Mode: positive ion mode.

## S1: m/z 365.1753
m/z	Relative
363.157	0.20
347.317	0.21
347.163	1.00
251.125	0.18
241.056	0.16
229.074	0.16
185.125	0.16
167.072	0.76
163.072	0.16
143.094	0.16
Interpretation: No confident match or formula. Elutes at 2.0 min.

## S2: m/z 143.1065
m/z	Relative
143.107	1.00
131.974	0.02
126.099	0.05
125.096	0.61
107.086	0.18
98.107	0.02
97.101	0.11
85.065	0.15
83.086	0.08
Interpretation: Ion C8H15O2+, likely [M+H]+ of C8H14O2; structure open. Elutes at 0.9 min.
Fragment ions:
  83.086: C6H11+ (loss of C2H4O2)
  85.065: C5H9O+ (loss of C3H6O)
  97.101: C7H13+ (loss of CH2O2)
  107.086: C8H11+ (loss of 2 H2O)
  125.096: C8H13O+ (loss of H2O)
  143.107: C8H15O2+ precursor

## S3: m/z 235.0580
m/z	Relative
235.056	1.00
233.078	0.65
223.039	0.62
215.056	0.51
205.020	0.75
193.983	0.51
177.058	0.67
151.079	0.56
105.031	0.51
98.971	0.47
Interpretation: Ion formula probably C10H12NaO5+. This ion alone may not settle the call. Elutes at 0.8 min.

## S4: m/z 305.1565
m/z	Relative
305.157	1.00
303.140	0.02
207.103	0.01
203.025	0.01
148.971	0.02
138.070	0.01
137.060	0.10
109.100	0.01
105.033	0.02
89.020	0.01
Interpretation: Ion formula C12H26NaO7+; adduct and structure open. This ion alone may not settle the call. Elutes at 1.8 min.

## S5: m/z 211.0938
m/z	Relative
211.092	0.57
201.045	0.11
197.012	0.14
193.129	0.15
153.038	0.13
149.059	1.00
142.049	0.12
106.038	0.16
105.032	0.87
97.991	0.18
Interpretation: Ion formula probably C9H16NaO4+. This scan alone may not settle the call. Elutes at 1.9 min.

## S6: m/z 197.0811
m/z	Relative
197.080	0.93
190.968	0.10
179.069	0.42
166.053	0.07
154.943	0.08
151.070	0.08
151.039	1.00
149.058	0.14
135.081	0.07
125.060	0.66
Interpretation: Ion C10H13O4+, likely [M+H]+ of C10H12O4; structure open. Class: Organooxygen compounds. This scan alone may not settle the call. Elutes at 2.0 min.
Fragment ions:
  125.060: C7H9O2+ (loss of C3H4O2)
  151.039: C8H7O3+ (loss of C2H6O)
  197.080: C10H13O4+ precursor
Structure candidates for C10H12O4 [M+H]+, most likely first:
  beta-Hydroxypropiovanillone, COc1cc(C(=O)CCO)ccc1O (0.11)
  not listed (0.89)

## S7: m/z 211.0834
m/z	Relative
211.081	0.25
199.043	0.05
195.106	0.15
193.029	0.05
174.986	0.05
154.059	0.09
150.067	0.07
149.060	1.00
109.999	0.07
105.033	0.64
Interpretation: Ion formula probably C8H11N4O3+. This spectrum alone may not be enough to confirm it. Elutes at 1.2 min.

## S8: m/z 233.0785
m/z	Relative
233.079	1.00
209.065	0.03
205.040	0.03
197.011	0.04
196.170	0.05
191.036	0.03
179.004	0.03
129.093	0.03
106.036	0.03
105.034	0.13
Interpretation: Ion formula probably C11H14NaO4+. This scan alone may not settle the call. Elutes at 0.5 min.

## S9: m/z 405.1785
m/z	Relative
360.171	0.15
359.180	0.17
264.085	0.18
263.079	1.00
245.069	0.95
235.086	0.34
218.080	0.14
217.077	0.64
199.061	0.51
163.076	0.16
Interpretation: Ion formula probably C24H25N2O4+. This scan alone may not settle the call. Elutes at 1.0 min.

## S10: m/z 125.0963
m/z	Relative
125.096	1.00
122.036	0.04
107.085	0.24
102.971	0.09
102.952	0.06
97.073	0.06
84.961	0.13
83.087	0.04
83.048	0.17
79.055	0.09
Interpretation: Ion C8H13O+, likely [M+H]+ of C8H12O; structure open. Elutes at 0.9 min.
Fragment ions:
  79.055: C6H7+ (loss of C2H6O)
  83.048: C5H7O+ (loss of C3H6)
  107.085: C8H11+ (loss of H2O)
  125.096: C8H13O+ precursor
Structure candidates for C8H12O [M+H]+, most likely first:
  3-propan-2-ylidenecyclopentan-1-one, CC(C)=C1CCC(=O)C1 (0.05)
  3,5-Dimethyl-2-cyclohexen-1-one, CC1=CC(=O)CC(C)C1 (0.04)
  2,4-dimethylcyclohex-2-en-1-one, CC1=CC(C)CCC1=O (0.04)
  1-(5-methylcyclopenten-1-yl)ethanone, CC(=O)C1=CCCC1C (0.03)
  2,3-Dimethyl-2-cyclohexen-1-one, CC1=C(C)C(=O)CCC1 (0.03)
  not listed (0.81)

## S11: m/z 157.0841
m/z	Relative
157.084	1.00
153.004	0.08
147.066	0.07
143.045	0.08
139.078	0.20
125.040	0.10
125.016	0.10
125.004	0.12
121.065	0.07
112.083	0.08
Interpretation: Ion formula probably C6H14NaO3+. This spectrum alone may not be enough to confirm it. Elutes at 0.6 min.

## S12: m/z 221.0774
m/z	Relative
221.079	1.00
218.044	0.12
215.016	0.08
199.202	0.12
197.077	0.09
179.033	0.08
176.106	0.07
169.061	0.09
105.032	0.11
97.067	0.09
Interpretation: Ion formula probably C10H14NaO4+. This scan alone may not settle the call. Elutes at 2.0 min.

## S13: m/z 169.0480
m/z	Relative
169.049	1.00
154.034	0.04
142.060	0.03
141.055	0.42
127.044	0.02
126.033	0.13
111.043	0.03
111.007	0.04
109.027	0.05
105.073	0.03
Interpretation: Precursor loses C2H4O2 to 109.027. Low-mass fragments fit 111.007 C5H3O3+. Elutes at 1.8 min.

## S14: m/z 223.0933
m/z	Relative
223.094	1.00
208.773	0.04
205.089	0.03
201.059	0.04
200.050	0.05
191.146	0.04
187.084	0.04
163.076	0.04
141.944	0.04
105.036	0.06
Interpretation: Ion formula probably C10H16NaO4+. This scan alone may not settle the call. Elutes at 1.5 min.

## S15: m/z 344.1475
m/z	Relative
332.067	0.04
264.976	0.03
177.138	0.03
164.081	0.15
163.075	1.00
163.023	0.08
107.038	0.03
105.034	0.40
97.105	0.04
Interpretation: Ion formula probably C19H22NO5+. This scan alone may not settle the call. Elutes at 1.4 min.
Fragment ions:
  105.034: C7H5O+
  163.075: C10H11O2+ (loss of C9H11NO3)

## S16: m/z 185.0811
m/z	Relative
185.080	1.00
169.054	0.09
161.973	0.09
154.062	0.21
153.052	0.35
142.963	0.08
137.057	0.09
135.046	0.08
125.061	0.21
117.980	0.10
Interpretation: Ion formula C9H13O4+; adduct and structure open. Elutes at 1.9 min.

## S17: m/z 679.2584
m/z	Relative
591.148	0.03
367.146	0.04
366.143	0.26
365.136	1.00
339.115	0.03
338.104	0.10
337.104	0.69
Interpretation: Ranked ion formulas (unconfirmed): C27H44N4O14P+ (score 0.09, explains 92%). Elutes at 1.6 min.

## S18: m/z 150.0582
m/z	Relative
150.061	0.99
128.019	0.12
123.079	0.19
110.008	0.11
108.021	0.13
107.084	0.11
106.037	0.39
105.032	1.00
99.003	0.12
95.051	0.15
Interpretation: Ion formula probably C5H12NO2S+. This scan alone may not settle the call. Elutes at 2.0 min.

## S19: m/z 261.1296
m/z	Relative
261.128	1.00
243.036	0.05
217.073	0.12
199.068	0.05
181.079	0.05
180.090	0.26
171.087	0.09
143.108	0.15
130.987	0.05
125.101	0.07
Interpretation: Low-mass fragments fit 171.087 C6H11N4O2+. Elutes at 0.9 min.

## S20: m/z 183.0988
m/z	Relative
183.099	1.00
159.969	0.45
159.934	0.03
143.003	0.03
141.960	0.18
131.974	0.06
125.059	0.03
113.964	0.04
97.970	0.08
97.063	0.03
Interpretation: Reads as inorganic or metal-containing ion. Elutes at 0.9 min.

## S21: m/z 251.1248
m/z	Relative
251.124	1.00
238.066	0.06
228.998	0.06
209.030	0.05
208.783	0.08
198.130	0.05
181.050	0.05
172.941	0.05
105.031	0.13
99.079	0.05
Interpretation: Ion formula probably C12H20NaO4+. This scan alone may not settle the call. Elutes at 1.9 min.

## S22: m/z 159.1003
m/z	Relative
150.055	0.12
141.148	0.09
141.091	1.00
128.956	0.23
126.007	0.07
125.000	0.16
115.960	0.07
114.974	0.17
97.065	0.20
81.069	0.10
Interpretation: Low-mass fragments fit 141.091 C8H13O2+, 97.065 C6H9O+, 81.069 C6H9+. Elutes at 1.1 min.

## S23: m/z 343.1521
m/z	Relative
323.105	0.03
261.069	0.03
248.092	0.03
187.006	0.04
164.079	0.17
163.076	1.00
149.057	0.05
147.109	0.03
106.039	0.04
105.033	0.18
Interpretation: Tentatively Di(propylene glycol) dibenzoate, CC(COCC(C)OC(=O)c1ccccc1)OC(=O)c1ccccc1 or a related isomer (C20H22O5, [M+H]+). This scan alone may not settle the call. Elutes at 1.8 min.
Fragment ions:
  105.033: C7H5O+
  163.076: C10H11O2+ (loss of C10H12O3)
Structure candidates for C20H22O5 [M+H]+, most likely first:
  Di(propylene glycol) dibenzoate, CC(COCC(C)OC(=O)c1ccccc1)OC(=O)c1ccccc1 (0.39)
  2-(2-benzoyloxypropoxy)propyl benzoate, CC(COC(=O)c1ccccc1)OCC(C)OC(=O)c1ccccc1 (0.08)
  3-(3-benzoyloxypropoxy)propyl benzoate, O=C(OCCCOCCCOC(=O)c1ccccc1)c1ccccc1 (0.07)
  not listed (0.46)

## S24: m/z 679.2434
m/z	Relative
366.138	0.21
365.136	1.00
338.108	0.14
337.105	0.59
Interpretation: Ion C35H35N8O5S+, likely [M+H]+ of C35H34N8O5S; structure open. This scan alone may not settle the call. Elutes at 1.4 min.
Structure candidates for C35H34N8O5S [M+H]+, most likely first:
  [C-]#[N+]C(=Cc1cc2c(s1)-c1ccc(N(C)CCOC(=O)NCc3ccc(COc4nc(N)nc5nc[nH]c45)cc3)cc1C2(C)C)C(=O)OC (0.22)
  COC(=O)C(C#N)=Cc1cc2c(s1)-c1ccc(N(C)CCOC(=O)NCc3ccc(COc4nc(N)nc5nc[nH]c45)cc3)cc1C2(C)C (0.08)
  not listed (0.70)

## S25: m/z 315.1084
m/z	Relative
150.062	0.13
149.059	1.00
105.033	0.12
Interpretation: Ranked ion formulas (unconfirmed): C15H15N4O4+ (score 0.37, explains 62%). Elutes at 1.4 min.

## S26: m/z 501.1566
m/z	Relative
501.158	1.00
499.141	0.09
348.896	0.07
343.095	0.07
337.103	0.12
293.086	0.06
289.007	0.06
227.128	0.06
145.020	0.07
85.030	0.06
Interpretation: Ion formula probably C20H30NaO13+. This scan alone may not settle the call. Elutes at 2.0 min.

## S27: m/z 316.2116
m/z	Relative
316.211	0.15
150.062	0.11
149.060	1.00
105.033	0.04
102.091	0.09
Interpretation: Ion formula probably C16H30NO5+. This scan alone may not settle the call. Elutes at 1.9 min.
Fragment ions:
  102.091: C5H12NO+
  105.033: C7H5O+
  149.060: C9H9O2+ (loss of C7H21NO3)
  316.211: C16H30NO5+ precursor

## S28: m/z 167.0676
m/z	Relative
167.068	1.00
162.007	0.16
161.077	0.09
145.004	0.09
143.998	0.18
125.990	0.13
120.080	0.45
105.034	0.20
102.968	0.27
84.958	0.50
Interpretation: Reads as inorganic or metal-containing ion. This scan alone may not settle the call. Elutes at 0.6 min.

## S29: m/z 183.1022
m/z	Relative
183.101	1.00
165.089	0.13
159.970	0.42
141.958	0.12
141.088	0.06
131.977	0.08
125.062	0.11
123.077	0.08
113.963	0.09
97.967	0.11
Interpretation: Ion formula C10H15O3+; adduct and structure open. This scan alone may not settle the call. Elutes at 1.6 min.

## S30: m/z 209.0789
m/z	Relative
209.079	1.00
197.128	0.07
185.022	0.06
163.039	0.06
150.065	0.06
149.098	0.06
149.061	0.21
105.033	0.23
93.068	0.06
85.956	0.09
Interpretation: Ion formula probably C9H14NaO4+. This scan alone may not settle the call. Elutes at 2.0 min.

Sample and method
Sample origin: Homo sapiens
MS platform: maXis
Sample: material: feces
Project: Danone fermentation study
